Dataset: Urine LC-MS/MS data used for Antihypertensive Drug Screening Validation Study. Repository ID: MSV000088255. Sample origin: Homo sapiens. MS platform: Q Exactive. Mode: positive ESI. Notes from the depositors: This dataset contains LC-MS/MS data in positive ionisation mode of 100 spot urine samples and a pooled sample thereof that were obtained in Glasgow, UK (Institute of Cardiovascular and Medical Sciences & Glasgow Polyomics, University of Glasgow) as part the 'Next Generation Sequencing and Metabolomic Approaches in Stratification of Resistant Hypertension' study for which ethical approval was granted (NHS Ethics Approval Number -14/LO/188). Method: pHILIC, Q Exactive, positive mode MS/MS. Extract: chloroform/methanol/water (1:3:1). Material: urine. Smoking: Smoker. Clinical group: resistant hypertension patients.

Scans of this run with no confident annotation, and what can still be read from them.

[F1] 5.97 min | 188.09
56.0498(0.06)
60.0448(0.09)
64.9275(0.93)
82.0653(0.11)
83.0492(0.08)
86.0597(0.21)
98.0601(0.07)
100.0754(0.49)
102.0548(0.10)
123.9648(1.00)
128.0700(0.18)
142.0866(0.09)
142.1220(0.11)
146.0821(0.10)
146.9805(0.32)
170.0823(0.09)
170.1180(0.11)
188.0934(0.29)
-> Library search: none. No formula scored well. Small ions: 102.0548 C4H8NO2+, 100.0754 C5H10NO+, 98.0601 C5H8NO+, 86.0597 C4H8NO+, 83.0492 C5H7O+, 82.0653 C5H8N+, 60.0448 C2H6NO+.

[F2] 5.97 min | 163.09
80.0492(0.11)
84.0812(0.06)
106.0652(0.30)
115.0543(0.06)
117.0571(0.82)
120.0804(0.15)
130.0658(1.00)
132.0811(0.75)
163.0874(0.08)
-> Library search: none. No formula scored well. Small ions: 84.0812 C5H10N+.

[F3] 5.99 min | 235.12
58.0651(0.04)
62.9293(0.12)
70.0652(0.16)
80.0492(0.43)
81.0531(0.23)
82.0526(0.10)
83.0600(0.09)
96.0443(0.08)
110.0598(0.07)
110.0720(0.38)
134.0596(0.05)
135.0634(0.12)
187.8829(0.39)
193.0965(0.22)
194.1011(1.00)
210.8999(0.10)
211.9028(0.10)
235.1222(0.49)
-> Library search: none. No formula scored well. Small ions: 110.0598 C6H8NO+, 96.0443 C5H6NO+, 83.0600 C4H7N2+, 80.0492 C5H6N+, 70.0652 C4H8N+. Commonly read as 70.0652 (proline immonium), though other structures fit.

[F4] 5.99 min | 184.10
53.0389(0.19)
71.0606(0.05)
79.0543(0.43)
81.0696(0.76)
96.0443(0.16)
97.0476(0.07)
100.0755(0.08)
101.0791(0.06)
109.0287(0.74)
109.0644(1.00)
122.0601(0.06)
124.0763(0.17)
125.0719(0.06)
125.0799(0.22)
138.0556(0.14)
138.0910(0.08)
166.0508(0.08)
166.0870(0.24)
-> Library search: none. No formula scored well.

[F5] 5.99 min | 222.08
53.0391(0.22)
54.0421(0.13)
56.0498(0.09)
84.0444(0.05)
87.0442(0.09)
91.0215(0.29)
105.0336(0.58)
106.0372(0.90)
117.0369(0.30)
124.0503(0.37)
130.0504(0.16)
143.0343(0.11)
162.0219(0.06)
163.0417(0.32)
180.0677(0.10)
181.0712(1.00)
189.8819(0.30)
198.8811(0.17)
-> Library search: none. No formula scored well. Small ions: 130.0504 C5H8NO3+, 87.0442 C4H7O2+, 84.0444 C4H6NO+, 56.0498 C3H6N+, 53.0391 C4H5+.

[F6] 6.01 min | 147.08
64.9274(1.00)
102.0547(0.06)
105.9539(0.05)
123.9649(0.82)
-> Likely inorganic or metal-containing ion. Estimated probability 0.80.

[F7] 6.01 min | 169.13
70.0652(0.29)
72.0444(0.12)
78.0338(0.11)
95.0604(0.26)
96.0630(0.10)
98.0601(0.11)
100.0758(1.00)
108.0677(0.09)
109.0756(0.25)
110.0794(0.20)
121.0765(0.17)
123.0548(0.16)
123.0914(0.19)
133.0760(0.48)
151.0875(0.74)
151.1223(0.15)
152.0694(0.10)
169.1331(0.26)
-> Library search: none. No formula scored well. Small ions: 123.0914 C7H11N2+, 109.0756 C6H9N2+.

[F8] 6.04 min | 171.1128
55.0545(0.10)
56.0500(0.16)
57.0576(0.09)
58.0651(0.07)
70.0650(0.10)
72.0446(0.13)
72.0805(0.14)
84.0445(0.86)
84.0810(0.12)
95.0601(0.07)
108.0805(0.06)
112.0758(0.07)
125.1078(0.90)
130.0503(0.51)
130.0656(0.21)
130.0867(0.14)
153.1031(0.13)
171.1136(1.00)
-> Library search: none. No formula scored well. Small ions: 130.0867 C6H12NO2+, 125.1078 C7H13N2+, 112.0758 C6H10NO+, 108.0805 C7H10N+, 95.0601 C5H7N2+, 84.0810 C5H10N+, 84.0445 C4H6NO+, 72.0805 C4H10N+, 72.0446 C3H6NO+, 70.0650 C4H8N+, 58.0651 C3H8N+, 56.0500 C3H6N+, 55.0545 C4H7+. Commonly read as 84.0445 (glutamate or glutamine fragment), though other structures fit.
